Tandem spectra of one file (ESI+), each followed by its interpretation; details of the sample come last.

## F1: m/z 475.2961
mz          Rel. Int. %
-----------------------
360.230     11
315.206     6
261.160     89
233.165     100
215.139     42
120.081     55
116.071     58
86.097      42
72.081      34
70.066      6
Tentative composition C22H43N4O5S+. The call may need more than this one scan. (p = 0.79). Observed at 5.2 min.

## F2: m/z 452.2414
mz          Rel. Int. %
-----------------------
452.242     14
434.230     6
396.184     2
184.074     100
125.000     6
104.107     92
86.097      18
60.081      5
Fragment formulas: 184.074 C5H15NO4P+, 125.000 C2H6O4P+, 104.107 C5H14NO+, 86.097 C5H12N+. C20H39NO8P+; most likely C20H38NO8P as [M+H]+. No structure assigned. (p = 0.85). Observed at 6.4 min.

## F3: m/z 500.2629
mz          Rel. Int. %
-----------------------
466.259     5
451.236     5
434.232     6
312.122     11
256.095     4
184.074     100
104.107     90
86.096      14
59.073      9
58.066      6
Unassigned. Observed at 6.8 min.

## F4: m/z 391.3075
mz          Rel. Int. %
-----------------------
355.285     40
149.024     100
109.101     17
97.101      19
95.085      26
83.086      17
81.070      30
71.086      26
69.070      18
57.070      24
C21H43O6+; most likely C21H42O6 as [M+H]+. No structure assigned. (p = 0.82). Observed at 10.4 min.

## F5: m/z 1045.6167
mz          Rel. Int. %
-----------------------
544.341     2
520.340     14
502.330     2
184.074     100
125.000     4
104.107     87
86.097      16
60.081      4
No confident match or formula. Observed at 10.8 min.

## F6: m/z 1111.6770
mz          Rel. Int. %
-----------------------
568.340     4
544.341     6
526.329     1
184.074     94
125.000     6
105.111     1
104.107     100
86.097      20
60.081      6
No confident match or formula. Observed at 10.8 min.

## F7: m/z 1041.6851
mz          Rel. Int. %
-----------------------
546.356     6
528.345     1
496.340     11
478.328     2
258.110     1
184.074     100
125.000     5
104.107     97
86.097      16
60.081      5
Unassigned. Observed at 11.0 min.

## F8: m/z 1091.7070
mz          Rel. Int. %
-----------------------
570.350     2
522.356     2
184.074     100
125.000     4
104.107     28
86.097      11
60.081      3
A weak lead: LPC 20:3, C28H52NO7P, [2M+H]+. Another ion of the same compound would help confirm this. (p = 0.65). Observed at 11.0 min.

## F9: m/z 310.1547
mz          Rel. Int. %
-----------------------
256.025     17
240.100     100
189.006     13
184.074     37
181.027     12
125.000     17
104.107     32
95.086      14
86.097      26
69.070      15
Not annotated. Observed at 11.1 min.

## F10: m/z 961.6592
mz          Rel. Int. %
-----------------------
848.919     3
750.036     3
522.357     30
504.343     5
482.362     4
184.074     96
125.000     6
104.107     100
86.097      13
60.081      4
Unassigned. Observed at 11.1 min.

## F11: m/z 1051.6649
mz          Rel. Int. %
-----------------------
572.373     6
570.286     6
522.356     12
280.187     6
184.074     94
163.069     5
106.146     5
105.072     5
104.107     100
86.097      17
No confident match or formula. Observed at 11.1 min.

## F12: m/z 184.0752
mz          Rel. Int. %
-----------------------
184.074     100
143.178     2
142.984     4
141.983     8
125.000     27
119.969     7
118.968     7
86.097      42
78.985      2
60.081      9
Unknown. Observed at 11.3 min.

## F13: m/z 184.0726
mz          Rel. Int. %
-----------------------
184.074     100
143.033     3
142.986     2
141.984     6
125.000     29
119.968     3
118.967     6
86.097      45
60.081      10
Fragment formulas: 125.000 C2H6O4P+, 86.097 C5H12N+, 60.081 C3H10N+. The ion is C5H15NO4P+. (p = 1.00). Observed at 11.3 min.
Ranked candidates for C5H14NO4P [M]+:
  Phosphocholine, C[N+](C)(C)CCOP(=O)([O-])O 0.47
  not listed 0.53

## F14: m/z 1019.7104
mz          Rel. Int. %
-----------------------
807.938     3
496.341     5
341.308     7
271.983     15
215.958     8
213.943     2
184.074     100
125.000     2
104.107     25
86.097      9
Unknown. Observed at 11.3 min.

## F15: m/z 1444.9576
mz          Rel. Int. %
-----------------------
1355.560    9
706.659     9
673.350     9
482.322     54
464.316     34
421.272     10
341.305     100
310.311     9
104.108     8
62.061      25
No annotation. Observed at 11.4 min.

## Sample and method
Instrument: Q Exactive
Material: Mayonnaise
Extract: methanol-water 1:1
Method: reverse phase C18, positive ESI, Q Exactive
Data set: Burger ingredients common human diet
Tags: Food, Burger, Human diet, Buns, Pickles, Tomato
